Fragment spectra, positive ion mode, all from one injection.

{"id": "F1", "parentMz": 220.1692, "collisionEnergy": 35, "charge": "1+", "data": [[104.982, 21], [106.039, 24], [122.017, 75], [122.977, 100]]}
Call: Composition C14H22NO+; not identified further. This scan alone may not settle the call. Some main peaks are unassigned, so the spectrum may be mixed. Retention time: 76.7 min.

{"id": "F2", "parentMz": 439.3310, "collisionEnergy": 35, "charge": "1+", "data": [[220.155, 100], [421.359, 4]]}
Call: Tentative composition C28H43N2O2+. Another ion of the same compound would help confirm this. Some main peaks are unassigned, so the spectrum may be mixed. Retention time: 76.7 min.

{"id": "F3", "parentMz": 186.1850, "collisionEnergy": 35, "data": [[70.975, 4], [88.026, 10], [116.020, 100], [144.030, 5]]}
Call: Composition C11H24NO+; not identified further. This scan alone may not settle the call. Some main peaks are unassigned, so the spectrum may be mixed. The spectrum may be mixed. Retention time: 76.8 min.

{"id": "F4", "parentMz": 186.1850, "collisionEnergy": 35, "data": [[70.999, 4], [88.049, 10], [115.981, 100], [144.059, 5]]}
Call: Tentative composition C11H24NO+. Some main peaks are unassigned, so the spectrum may be mixed. Retention time: 76.8 min.

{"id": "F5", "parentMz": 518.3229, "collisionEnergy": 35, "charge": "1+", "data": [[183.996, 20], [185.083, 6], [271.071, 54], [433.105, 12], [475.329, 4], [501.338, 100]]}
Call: Composition C26H49NO7P+; not identified further. This scan alone may not settle the call. Some main peaks are unassigned, so the spectrum may be mixed. Retention time: 76.8 min.

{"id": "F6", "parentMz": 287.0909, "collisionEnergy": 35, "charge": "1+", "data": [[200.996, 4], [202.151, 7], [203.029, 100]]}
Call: Composition C16H15O5+; not identified further. This scan alone may not settle the call. Some main peaks are unassigned, so the spectrum may be mixed. Retention time: 76.9 min.

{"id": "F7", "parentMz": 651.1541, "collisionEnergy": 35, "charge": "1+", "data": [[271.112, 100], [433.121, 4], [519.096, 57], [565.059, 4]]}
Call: Composition C29H31O17+; not identified further. This scan alone may not settle the call. Retention time: 76.9 min.
Peak formulas, by exact mass: 271.112 = C20H15O+; 519.096 = C20H23O16+

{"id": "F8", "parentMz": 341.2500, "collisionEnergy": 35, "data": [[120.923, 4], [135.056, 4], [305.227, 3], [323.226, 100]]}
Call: Tentative composition C20H37O2S+. This scan alone may not settle the call. Some main peaks are unassigned, so the spectrum may be mixed. Retention time: 76.9 min.

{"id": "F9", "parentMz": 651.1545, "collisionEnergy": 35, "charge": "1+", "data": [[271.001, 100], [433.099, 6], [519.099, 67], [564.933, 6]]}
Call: Composition C29H31O17+; not identified further. This scan alone may not settle the call. Retention time: 76.9 min.

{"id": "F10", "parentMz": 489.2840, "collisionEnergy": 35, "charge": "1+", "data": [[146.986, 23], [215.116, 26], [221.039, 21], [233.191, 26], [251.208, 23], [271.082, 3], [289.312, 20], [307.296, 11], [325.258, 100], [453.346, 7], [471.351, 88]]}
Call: Tentative composition C28H41O7+. This scan alone may not settle the call. Some main peaks are unassigned, so the spectrum may be mixed. Retention time: 77.0 min.

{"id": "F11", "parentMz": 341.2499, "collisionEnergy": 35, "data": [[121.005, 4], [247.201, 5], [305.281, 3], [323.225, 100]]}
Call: Tentative composition C20H37O2S+. This scan alone may not settle the call. Some main peaks are unassigned, so the spectrum may be mixed. Retention time: 77.0 min.

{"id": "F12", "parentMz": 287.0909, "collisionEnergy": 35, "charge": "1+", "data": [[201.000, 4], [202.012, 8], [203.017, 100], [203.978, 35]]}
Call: Composition C16H15O5+; not identified further. This scan alone may not settle the call. Some main peaks are unassigned, so the spectrum may be mixed. Retention time: 77.0 min.

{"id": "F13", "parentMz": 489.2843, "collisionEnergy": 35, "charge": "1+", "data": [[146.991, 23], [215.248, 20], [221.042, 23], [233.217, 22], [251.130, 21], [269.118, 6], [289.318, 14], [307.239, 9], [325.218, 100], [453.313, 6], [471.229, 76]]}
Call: Tentative composition C28H41O7+. Some main peaks are unassigned, so the spectrum may be mixed. Retention time: 77.0 min.

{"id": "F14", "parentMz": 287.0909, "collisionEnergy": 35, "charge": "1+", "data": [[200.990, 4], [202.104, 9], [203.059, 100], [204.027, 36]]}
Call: Composition C16H15O5+; not identified further. This scan alone may not settle the call. Some main peaks are unassigned, so the spectrum may be mixed. Retention time: 77.1 min.

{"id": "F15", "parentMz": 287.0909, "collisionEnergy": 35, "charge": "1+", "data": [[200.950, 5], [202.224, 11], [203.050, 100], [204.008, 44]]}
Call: [M+H]+ of C16H14O5; a weak lead is Pabulenol, C=C(C)C(O)COc1c2ccoc2cc2oc(=O)ccc12 or something close to it. This scan alone may not settle the call. Retention time: 77.1 min.
Candidates for C16H14O5 [M+H]+, with the chance of each: Oxypeucedanin, CC1(C)OC1COc1c2ccoc2cc2oc(=O)ccc12, p=0.30; Pabulenol, C=C(C)C(O)COc1c2ccoc2cc2oc(=O)ccc12, p=0.21; something else, p=0.49

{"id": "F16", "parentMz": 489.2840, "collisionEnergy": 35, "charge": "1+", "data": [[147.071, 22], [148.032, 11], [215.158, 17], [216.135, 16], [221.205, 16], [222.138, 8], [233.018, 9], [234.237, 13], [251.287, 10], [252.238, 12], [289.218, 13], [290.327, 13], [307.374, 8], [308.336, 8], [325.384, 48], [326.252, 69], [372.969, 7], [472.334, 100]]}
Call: Tentative composition C28H41O7+. This scan alone may not settle the call. Some main peaks are unassigned, so the spectrum may be mixed. Retention time: 77.1 min.

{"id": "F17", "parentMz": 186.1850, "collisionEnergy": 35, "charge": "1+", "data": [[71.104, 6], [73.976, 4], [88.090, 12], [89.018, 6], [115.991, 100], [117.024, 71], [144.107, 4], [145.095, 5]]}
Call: Composition C11H24NO+; not identified further. This scan alone may not settle the call. Some main peaks are unassigned, so the spectrum may be mixed. Retention time: 77.1 min.

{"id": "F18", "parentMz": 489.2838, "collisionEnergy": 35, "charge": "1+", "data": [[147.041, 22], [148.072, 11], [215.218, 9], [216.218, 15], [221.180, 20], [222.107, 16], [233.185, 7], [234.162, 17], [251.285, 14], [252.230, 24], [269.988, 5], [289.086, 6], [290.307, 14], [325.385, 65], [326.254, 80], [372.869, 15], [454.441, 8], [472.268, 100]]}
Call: Tentative composition C28H41O7+. This scan alone may not settle the call. Some main peaks are unassigned, so the spectrum may be mixed. Retention time: 77.2 min.

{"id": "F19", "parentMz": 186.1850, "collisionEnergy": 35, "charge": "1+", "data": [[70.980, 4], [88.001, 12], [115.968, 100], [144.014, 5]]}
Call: Composition C11H24NO+; not identified further. This scan alone may not settle the call. Some main peaks are unassigned, so the spectrum may be mixed. Retention time: 77.2 min.

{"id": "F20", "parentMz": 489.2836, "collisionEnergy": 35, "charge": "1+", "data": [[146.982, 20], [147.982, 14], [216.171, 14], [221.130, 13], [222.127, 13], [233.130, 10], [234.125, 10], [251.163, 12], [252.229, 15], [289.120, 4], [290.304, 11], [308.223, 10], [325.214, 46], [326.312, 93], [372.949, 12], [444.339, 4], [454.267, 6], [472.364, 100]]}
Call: Tentative composition C28H41O7+. This scan alone may not settle the call. Some main peaks are unassigned, so the spectrum may be mixed. Retention time: 77.2 min.

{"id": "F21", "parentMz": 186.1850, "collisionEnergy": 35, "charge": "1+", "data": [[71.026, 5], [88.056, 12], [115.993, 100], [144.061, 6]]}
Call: Composition C11H24NO+; not identified further. This scan alone may not settle the call. Some main peaks are unassigned, so the spectrum may be mixed. Retention time: 77.2 min.

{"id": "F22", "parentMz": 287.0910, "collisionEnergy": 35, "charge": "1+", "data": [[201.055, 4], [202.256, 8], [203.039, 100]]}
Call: Composition C16H15O5+; not identified further. This scan alone may not settle the call. Some main peaks are unassigned, so the spectrum may be mixed. Retention time: 77.3 min.

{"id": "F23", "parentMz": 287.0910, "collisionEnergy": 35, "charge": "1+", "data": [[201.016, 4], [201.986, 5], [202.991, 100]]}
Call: Composition C16H15O5+; not identified further. This scan alone may not settle the call. Some main peaks are unassigned, so the spectrum may be mixed. Retention time: 77.4 min.

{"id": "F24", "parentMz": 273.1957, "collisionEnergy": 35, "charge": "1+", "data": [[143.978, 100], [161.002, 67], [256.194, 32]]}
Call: Composition C17H25N2O+; not identified further. This scan alone may not settle the call. Some main peaks are unassigned, so the spectrum may be mixed. Retention time: 77.6 min.

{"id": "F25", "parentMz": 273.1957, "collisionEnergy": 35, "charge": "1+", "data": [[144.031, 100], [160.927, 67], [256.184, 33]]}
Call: Composition C17H25N2O+; not identified further. This scan alone may not settle the call. Some main peaks are unassigned, so the spectrum may be mixed. Retention time: 77.6 min.

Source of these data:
Listed for the study as a whole: Petroselinum crispum, blank sample
Instrument: LTQ-FT (Thermo Fisher Scientific)
Sample metadata: organism: Petroselinum crispum; treatment: greenhouse grown, 34S labeled; cultivar: Paramount; tissue: shoot
Title: LC-MS analysis of parsley
Repository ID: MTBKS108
